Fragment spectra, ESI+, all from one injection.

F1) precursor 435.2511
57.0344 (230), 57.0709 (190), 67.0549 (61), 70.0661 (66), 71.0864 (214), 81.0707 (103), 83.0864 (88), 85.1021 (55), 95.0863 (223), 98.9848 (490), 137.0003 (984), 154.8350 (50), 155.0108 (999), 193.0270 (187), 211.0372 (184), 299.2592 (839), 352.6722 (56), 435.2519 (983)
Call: Tentatively the lipid LPG 15:0 (C21H43O9P, [M+H-2H2O]+). Retention 12.9 min.
Peak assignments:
57.0344 = C3H5O+
57.0709 = C4H9+
67.0549 = C5H7+
71.0864 = C5H11+
81.0707 = C6H9+
83.0864 = C6H11+
85.1021 = C6H13+
95.0863 = C7H11+
98.9848 = H4O4P+
137.0003 = C3H6O4P+
155.0108 = C3H8O5P+
193.0270 = C6H10O5P+
211.0372 = C6H12O6P+
299.2592 = C18H35O3+
435.2519 = C21H40O7P+ precursor

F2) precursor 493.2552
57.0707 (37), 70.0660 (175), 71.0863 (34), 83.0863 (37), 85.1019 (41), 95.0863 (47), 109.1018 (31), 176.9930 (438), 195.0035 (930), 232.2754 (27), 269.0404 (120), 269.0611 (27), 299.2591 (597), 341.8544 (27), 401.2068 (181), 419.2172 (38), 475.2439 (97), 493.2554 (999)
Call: Mass differences fit H2O to 475.2439. By mass alone: 95.0863 C7H11+. No formula scored well. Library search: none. Retention 12.9 min.

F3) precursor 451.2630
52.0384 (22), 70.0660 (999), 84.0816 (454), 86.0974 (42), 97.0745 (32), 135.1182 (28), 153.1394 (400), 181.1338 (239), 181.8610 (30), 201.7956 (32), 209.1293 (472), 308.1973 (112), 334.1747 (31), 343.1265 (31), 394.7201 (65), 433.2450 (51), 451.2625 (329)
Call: By mass alone: 153.1394 C9H17N2+, 84.0816 C5H10N+. No formula scored well. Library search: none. Retention 13.4 min.

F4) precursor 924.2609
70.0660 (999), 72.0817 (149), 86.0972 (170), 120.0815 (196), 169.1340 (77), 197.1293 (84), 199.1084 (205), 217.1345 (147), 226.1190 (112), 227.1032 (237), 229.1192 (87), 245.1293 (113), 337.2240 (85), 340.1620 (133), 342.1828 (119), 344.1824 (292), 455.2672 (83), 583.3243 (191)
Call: By mass alone: 169.1340 C9H17N2O+, 120.0815 C8H10N+, 86.0972 C5H12N+. No formula scored well. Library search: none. Retention 13.4 min.

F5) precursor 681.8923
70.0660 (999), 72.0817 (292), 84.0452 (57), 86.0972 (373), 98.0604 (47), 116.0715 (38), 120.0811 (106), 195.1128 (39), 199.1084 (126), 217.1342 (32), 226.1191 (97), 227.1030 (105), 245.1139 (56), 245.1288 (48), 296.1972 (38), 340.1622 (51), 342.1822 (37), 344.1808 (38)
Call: By mass alone: 120.0811 C8H10N+, 86.0972 C5H12N+, 84.0452 C4H6NO+. No formula scored well. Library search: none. Retention 13.0 min.

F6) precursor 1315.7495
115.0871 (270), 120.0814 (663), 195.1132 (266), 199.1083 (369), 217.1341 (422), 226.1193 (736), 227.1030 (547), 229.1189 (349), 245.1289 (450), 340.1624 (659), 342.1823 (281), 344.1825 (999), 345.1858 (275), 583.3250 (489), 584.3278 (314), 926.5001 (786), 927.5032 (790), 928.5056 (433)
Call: By mass alone: 120.0814 C8H10N+, 115.0871 C5H11N2O+. No formula scored well. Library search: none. Retention 12.9 min.

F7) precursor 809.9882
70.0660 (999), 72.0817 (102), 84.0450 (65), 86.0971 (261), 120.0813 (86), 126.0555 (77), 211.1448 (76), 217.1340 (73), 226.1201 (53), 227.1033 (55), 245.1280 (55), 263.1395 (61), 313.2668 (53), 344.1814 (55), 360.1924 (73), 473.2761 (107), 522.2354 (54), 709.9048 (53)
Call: By mass alone: 126.0555 C6H8NO2+, 120.0813 C8H10N+, 86.0971 C5H12N+, 84.0450 C4H6NO+. No formula scored well. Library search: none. Retention 13.2 min.

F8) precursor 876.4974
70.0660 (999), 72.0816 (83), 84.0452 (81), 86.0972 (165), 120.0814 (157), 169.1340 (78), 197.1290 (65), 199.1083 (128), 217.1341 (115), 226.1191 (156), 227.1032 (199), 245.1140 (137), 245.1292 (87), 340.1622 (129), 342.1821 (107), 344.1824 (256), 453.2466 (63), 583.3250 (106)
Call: By mass alone: 169.1340 C9H17N2O+, 120.0814 C8H10N+, 86.0972 C5H12N+, 84.0452 C4H6NO+. No formula scored well. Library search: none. Retention 12.9 min.

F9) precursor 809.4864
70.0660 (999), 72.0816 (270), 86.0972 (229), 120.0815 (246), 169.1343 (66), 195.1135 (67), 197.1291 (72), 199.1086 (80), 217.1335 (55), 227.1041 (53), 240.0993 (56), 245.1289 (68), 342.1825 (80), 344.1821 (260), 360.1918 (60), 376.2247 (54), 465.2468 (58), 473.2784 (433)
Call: By mass alone: 169.1343 C9H17N2O+, 120.0815 C8H10N+, 86.0972 C5H12N+. No formula scored well. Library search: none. Retention 13.2 min.

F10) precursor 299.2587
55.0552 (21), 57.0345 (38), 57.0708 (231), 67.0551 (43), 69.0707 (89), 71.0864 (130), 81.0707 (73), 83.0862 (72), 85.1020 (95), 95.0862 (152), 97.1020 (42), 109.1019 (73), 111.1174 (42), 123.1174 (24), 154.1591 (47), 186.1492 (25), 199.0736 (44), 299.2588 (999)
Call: Probably MG 15:0, C18H36O4, as [M+H-H2O]+. Retention 12.9 min.
Peak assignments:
55.0552 = C4H7+
57.0345 = C3H5O+
57.0708 = C4H9+
67.0551 = C5H7+
69.0707 = C5H9+
71.0864 = C5H11+
81.0707 = C6H9+
83.0862 = C6H11+
85.1020 = C6H13+
95.0862 = C7H11+
97.1020 = C7H13+
109.1019 = C8H13+
111.1174 = C8H15+
123.1174 = C9H15+
299.2588 = C18H35O3+ precursor

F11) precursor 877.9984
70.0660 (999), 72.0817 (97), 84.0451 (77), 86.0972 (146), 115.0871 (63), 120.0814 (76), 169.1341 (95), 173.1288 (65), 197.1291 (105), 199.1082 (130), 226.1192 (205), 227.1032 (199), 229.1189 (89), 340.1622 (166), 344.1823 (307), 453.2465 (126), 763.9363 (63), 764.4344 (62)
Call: By mass alone: 173.1288 C8H17N2O2+, 169.1341 C9H17N2O+, 120.0814 C8H10N+, 115.0871 C5H11N2O+, 86.0972 C5H12N+, 84.0451 C4H6NO+. No formula scored well. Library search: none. Retention 12.9 min.

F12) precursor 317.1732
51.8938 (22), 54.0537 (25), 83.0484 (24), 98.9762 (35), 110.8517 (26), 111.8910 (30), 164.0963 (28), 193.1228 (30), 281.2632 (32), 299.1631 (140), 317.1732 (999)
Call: Ion formula probably C17H26NaO4+. Retention 13.3 min.

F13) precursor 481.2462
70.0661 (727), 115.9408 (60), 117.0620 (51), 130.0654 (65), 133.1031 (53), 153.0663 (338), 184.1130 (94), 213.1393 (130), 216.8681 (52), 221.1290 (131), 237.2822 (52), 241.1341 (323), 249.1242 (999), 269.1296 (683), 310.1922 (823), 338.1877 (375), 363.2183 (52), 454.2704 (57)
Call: Ion C26H33N4O5+, likely [M+H]+ of C26H32N4O5; structure open. Retention 13.5 min.
Peak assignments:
70.0661 = C4H8N+
130.0654 = C9H8N+
153.0663 = C7H9N2O2+
184.1130 = C13H14N+
213.1393 = C14H17N2+
221.1290 = C12H17N2O2+
241.1341 = C15H17N2O+
249.1242 = C13H17N2O3+
269.1296 = C16H17N2O2+
310.1922 = C19H24N3O+
338.1877 = C20H24N3O2+

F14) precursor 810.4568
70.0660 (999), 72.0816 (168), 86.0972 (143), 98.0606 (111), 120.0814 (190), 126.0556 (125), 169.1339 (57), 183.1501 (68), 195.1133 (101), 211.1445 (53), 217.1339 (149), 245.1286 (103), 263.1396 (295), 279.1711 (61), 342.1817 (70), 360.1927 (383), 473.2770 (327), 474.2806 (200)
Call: By mass alone: 169.1339 C9H17N2O+, 126.0556 C6H8NO2+, 120.0814 C8H10N+, 98.0606 C5H8NO+, 86.0972 C5H12N+. No formula scored well. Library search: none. Retention 13.0 min.

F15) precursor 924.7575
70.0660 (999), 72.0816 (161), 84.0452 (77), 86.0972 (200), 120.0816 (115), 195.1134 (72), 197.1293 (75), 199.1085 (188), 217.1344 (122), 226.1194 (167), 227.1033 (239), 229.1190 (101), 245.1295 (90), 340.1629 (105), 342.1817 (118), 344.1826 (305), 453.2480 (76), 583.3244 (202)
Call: By mass alone: 120.0816 C8H10N+, 86.0972 C5H12N+, 84.0452 C4H6NO+. No formula scored well. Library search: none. Retention 13.5 min.

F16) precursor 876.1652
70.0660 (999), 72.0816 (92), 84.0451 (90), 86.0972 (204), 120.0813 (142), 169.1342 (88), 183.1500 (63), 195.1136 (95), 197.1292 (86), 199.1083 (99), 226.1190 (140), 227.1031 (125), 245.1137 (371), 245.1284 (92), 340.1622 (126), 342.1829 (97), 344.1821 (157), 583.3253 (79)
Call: By mass alone: 169.1342 C9H17N2O+, 120.0813 C8H10N+, 86.0972 C5H12N+, 84.0451 C4H6NO+. No formula scored well. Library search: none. Retention 13.0 min.

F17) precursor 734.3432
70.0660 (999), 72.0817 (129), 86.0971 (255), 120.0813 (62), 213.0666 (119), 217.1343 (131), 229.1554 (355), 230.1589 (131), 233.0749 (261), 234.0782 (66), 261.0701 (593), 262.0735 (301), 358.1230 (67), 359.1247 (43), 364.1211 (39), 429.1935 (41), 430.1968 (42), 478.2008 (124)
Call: By mass alone: 120.0813 C8H10N+, 86.0971 C5H12N+. No formula scored well. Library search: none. Retention 13.1 min.

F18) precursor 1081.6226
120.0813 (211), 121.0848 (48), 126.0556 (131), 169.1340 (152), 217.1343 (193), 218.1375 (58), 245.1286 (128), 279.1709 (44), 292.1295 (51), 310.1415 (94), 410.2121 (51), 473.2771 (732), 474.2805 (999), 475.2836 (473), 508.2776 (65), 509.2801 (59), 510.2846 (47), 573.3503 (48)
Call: By mass alone: 169.1340 C9H17N2O+, 126.0556 C6H8NO2+, 120.0813 C8H10N+. No formula scored well. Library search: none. Retention 12.9 min.

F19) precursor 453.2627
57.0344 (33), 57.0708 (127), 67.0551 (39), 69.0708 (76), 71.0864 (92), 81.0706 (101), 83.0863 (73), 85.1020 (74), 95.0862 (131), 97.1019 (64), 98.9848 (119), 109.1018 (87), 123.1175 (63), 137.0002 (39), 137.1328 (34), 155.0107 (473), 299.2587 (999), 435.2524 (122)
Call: Ion formula probably C21H42O8P+. Retention 12.9 min.
Peak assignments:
57.0708 = C4H9+
69.0708 = C5H9+
71.0864 = C5H11+
81.0706 = C6H9+
83.0863 = C6H11+
85.1020 = C6H13+
95.0862 = C7H11+
97.1019 = C7H13+
98.9848 = H4O4P+
109.1018 = C8H13+
123.1175 = C9H15+
155.0107 = C3H8O5P+
299.2587 = C18H35O3+
435.2524 = C21H40O7P+ loss of H2O

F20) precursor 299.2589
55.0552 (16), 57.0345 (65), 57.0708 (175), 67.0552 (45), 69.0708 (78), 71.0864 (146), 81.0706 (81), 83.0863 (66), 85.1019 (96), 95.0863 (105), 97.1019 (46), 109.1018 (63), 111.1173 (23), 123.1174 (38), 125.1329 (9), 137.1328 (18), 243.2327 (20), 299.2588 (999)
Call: Probably MG 15:0, C18H36O4, as [M+H-H2O]+. Retention 13.6 min.
Peak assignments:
55.0552 = C4H7+
57.0345 = C3H5O+
57.0708 = C4H9+
67.0552 = C5H7+
69.0708 = C5H9+
71.0864 = C5H11+
81.0706 = C6H9+
83.0863 = C6H11+
85.1019 = C6H13+
95.0863 = C7H11+
97.1019 = C7H13+
109.1018 = C8H13+
111.1173 = C8H15+
123.1174 = C9H15+
125.1329 = C9H17+
137.1328 = C10H17+
243.2327 = C15H31O2+ loss of C3H4O
299.2588 = C18H35O3+ precursor

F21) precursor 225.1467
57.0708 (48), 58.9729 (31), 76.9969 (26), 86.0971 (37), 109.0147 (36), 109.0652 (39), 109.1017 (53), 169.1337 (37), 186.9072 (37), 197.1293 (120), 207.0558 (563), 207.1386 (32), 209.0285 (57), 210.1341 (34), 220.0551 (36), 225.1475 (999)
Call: By mass alone: 169.1337 C9H17N2O+, 86.0971 C5H12N+. No formula scored well. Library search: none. Retention 13.1 min.

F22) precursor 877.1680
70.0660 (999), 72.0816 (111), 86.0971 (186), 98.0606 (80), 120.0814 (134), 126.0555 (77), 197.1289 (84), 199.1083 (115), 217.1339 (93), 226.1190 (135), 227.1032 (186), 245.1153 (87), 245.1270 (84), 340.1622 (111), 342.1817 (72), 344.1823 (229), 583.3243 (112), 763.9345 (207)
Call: By mass alone: 126.0555 C6H8NO2+, 120.0814 C8H10N+, 98.0606 C5H8NO+, 86.0971 C5H12N+. No formula scored well. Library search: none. Retention 12.9 min.

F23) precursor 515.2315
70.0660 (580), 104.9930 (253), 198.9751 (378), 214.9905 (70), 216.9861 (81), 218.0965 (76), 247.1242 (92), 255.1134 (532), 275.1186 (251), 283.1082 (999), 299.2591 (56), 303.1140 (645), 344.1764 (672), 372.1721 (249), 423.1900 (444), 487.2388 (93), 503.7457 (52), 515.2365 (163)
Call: Ion C29H31N4O5+, likely [M+H]+ of C29H30N4O5; structure open. Retention 13.3 min.
Peak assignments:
70.0660 = C4H8N+
218.0965 = C16H12N+
247.1242 = C17H15N2+
255.1134 = C15H15N2O2+
275.1186 = C18H15N2O+
283.1082 = C16H15N2O3+
303.1140 = C19H15N2O2+
344.1764 = C22H22N3O+
372.1721 = C23H22N3O2+
515.2365 = C29H31N4O5+ precursor

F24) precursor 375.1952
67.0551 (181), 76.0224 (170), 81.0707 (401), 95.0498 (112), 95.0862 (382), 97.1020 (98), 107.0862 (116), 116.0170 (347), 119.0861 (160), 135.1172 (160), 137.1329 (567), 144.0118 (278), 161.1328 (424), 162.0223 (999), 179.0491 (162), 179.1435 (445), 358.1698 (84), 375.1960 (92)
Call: Ion formula probably C17H31N2O5S+. Retention 12.9 min.
Peak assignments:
67.0551 = C5H7+
76.0224 = C2H6NS+
81.0707 = C6H9+
95.0498 = C6H7O+
95.0862 = C7H11+
97.1020 = C7H13+
107.0862 = C8H11+
116.0170 = C4H6NOS+
119.0861 = C9H11+
135.1172 = C10H15+
137.1329 = C10H17+
144.0118 = C5H6NO2S+
161.1328 = C12H17+
162.0223 = C5H8NO3S+
179.1435 = C12H19O+
358.1698 = C17H28NO5S+ loss of NH3
375.1960 = C17H31N2O5S+ precursor

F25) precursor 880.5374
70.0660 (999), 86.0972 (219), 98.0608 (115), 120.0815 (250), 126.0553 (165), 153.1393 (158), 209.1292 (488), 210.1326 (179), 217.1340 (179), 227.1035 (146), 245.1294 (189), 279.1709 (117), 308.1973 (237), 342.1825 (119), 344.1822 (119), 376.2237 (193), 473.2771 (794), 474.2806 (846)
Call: By mass alone: 153.1393 C9H17N2+, 126.0553 C6H8NO2+, 120.0815 C8H10N+, 98.0608 C5H8NO+, 86.0972 C5H12N+. No formula scored well. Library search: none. Retention 13.4 min.

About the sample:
Organism or sample type: Pseudomonas putida
Instrument: Q Exactive
Preparation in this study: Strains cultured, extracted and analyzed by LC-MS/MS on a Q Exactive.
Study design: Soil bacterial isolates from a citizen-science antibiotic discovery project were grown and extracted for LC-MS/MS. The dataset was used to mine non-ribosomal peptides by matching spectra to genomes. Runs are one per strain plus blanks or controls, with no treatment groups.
Strain: 16YSM-E48
Title: Tiny Earth JGI strains Batch 1
Tags: Tiny Earth, JGI, Antibiotic Discovery
